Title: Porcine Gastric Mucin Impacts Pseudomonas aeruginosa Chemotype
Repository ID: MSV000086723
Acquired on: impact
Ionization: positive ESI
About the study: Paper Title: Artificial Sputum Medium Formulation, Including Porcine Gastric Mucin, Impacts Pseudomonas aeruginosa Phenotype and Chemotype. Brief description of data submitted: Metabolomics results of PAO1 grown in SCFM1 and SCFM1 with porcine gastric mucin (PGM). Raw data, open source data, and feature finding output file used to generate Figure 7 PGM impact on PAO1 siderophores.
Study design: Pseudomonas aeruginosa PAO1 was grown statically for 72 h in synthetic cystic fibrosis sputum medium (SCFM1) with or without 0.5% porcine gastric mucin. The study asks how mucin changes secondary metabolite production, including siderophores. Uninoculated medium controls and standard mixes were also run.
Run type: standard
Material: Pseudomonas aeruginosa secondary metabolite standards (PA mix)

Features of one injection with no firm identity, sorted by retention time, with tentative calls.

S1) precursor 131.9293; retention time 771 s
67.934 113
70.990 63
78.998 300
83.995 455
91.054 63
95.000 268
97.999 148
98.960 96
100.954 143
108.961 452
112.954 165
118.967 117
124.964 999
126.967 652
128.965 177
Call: Likely inorganic or metal-containing ion. (p = 0.65)

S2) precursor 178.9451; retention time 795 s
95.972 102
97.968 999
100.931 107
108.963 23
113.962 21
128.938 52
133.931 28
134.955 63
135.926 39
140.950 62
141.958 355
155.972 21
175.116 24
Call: Likely inorganic or metal-containing ion. (p = 0.80)

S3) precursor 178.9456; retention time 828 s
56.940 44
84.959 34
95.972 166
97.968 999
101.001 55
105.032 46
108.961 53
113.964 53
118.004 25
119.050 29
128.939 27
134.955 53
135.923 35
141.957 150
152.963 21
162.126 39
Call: Likely inorganic or metal-containing ion. (p = 0.80)

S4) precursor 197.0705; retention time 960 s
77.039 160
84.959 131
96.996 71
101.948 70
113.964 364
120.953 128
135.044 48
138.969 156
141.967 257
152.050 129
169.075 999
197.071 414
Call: Neutral losses: CO to 169.075, CH3NO to 152.050.
